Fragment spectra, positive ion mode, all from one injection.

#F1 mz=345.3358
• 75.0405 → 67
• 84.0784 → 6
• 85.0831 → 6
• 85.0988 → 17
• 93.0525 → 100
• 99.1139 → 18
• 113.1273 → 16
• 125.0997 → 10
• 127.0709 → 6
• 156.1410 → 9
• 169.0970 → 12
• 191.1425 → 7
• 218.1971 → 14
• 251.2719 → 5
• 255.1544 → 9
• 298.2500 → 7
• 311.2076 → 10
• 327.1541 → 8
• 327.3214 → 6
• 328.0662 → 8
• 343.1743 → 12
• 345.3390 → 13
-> Composition C21H45O3+; not identified further. Much of the strong signal is not assigned to this ion. Observed at 677 s.

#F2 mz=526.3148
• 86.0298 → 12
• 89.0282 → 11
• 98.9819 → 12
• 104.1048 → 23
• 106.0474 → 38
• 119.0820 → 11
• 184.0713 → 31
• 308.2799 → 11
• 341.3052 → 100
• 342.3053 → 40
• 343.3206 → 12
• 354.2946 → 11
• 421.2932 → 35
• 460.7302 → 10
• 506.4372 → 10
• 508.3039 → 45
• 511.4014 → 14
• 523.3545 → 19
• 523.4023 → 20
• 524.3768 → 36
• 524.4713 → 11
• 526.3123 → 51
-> Best ion formula, uncertain: C24H49NO9P+. Observed at 664 s.

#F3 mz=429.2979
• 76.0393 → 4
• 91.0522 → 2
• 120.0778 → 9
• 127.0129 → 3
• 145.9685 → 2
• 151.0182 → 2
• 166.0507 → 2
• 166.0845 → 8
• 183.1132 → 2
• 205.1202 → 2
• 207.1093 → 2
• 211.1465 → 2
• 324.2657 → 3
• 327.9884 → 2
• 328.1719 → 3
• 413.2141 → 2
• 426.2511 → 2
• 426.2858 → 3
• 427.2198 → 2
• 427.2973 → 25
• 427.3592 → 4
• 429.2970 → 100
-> Best ion formula, uncertain: C25H42NaO4+. This ion alone may not settle the call. Observed at 598 s.

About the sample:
Species: Mus musculus
Acquired on: maXis
Preparation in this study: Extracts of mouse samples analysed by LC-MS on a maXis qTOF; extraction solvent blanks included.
Genotype: Iga knockout
Model: MUP-uPA
Data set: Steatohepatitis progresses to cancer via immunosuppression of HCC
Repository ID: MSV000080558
